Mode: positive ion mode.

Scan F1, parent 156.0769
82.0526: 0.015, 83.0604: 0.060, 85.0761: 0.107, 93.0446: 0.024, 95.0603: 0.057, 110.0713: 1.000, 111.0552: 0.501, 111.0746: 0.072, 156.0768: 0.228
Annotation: Likely histidine, NC(Cc1c[nH]cn1)C(=O)O (C6H9N3O2, [M+H]+). Class: Carboxylic acids and derivatives. Observed at 7.0 min.
Ranked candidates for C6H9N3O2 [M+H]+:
- histidine, NC(Cc1c[nH]cn1)C(=O)O: 0.88
- not listed: 0.12
Peaks:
- 83.0604: C4H7N2+ from *Cc1c[nH]cn1
- 85.0761: C4H9N2+ (C2HNO2 lost)
- 95.0603: C5H7N2+ (CH3NO2 lost)
- 110.0713: C5H8N3+ histidine immonium
- 111.0552: C5H7N2O+ (CH3NO lost)
- 156.0768: C6H10N3O2+ (precursor)

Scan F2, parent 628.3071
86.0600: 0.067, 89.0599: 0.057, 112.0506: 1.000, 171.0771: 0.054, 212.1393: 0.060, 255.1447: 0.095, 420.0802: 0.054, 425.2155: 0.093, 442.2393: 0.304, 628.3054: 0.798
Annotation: Low-mass fragments fit 89.0599 C4H9O2+, 86.0600 C4H8NO+. Observed at 7.1 min.

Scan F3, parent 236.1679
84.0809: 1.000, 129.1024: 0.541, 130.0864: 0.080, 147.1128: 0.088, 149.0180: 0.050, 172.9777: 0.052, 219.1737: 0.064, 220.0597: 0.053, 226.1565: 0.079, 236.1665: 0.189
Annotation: Unassigned. Observed at 7.5 min.

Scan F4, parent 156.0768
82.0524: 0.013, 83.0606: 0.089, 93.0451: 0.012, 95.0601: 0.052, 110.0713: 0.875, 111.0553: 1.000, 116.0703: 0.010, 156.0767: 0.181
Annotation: Likely histidine, NC(Cc1c[nH]cn1)C(=O)O (C6H9N3O2, [M+H]+). Class: Carboxylic acids and derivatives. Observed at 8.7 min.
Ranked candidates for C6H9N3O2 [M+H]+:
- histidine, NC(Cc1c[nH]cn1)C(=O)O: 0.87
- not listed: 0.13
Peaks:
- 83.0606: C4H7N2+ from *Cc1c[nH]cn1
- 95.0601: C5H7N2+ (CH3NO2 lost)
- 110.0713: C5H8N3+ histidine immonium
- 111.0553: C5H7N2O+ (CH3NO lost)
- 156.0767: C6H10N3O2+ (precursor)

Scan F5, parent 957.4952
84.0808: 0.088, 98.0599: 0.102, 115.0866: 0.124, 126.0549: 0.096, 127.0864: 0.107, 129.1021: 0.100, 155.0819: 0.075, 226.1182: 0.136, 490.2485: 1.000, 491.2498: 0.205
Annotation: Low-mass fragments fit 115.0866 C5H11N2O+, 84.0808 C5H10N+. Observed at 9.0 min.

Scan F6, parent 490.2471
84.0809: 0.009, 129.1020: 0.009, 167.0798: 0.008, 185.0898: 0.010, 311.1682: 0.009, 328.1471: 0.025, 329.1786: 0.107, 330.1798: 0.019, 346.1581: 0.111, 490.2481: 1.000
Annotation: Likely Tobramycin, NCC1OC(OC2C(N)CC(N)C(OC3OC(CO)C(O)C(N)C3O)C2O)C(N)CC1O (C18H37N5O9, [M+Na]+). Class: Organooxygen compounds. Observed at 9.2 min.
Ranked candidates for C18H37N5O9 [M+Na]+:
- Tobramycin, NCC1OC(OC2C(N)CC(N)C(OC3OC(CO)C(O)C(N)C3O)C2O)C(N)CC1O: 0.88
- not listed: 0.12
Peaks:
- 84.0809: C5H10N+
- 129.1020: C6H13N2O+
- 167.0798: C6H12N2NaO2+
- 185.0898: C6H14N2NaO3+
- 311.1682: C12H24N4NaO4+
- 329.1786: C12H26N4NaO5+
- 490.2481: C18H37N5NaO9+ (precursor)

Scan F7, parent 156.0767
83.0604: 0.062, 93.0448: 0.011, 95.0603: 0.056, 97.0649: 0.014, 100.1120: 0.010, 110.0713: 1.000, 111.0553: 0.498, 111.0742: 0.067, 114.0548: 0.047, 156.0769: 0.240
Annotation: Likely histidine, NC(Cc1c[nH]cn1)C(=O)O (C6H9N3O2, [M+H]+). Class: Carboxylic acids and derivatives. Observed at 9.7 min.
Ranked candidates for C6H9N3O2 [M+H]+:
- histidine, NC(Cc1c[nH]cn1)C(=O)O: 0.89
- not listed: 0.11
Peaks:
- 83.0604: C4H7N2+ from *Cc1c[nH]cn1
- 95.0603: C5H7N2+ (CH3NO2 lost)
- 110.0713: C5H8N3+ histidine immonium
- 111.0553: C5H7N2O+ (CH3NO lost)
- 114.0548: C5H8NO2+ (CH2N2 lost)
- 156.0769: C6H10N3O2+ (precursor)

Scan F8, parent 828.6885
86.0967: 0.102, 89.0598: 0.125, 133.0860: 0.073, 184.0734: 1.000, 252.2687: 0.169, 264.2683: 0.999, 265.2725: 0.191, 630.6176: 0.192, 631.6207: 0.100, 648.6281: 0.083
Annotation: Low-mass fragments fit 133.0860 C6H13O3+, 89.0598 C4H9O2+, 86.0967 C5H12N+. Observed at 12.6 min.

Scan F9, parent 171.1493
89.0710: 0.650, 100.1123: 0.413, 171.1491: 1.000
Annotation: Likely formula C9H18N2O ([M+H]+, ion C9H19N2O+). Observed at 13.3 min.
Ranked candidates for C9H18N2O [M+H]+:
- 1-Cyclohexyl-3-ethylurea, CCNC(=O)NC1CCCCC1: 0.12
- 2-amino-N-cyclohexylpropanamide, CC(N)C(=O)NC1CCCCC1: 0.07
- not listed: 0.81
Peaks:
- 89.0710: C3H9N2O+ (C6H10 lost)
- 100.1123: C6H14N+ (C3H5NO lost)
- 171.1491: C9H19N2O+ (precursor)

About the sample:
Sample origin: Homo sapiens
MS platform: Q Exactive
Study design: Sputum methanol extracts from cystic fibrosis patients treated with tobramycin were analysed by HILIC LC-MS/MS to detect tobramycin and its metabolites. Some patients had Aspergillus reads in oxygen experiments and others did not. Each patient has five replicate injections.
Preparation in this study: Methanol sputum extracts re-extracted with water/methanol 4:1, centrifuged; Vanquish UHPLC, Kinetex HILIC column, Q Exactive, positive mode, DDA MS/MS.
Method: HILIC positive DDA Q Exactive
Treatment: tobramycin
Clinical group: cystic fibrosis
Material: sputum
Extract: methanol, then water/methanol 4:1
Aspergillus reads: absent
Project: HILIC LC-MS/MS of sputum from CF patients treated with tobramycin
Tags: Cystic fibrosis, HILIC, Sputum
Accession: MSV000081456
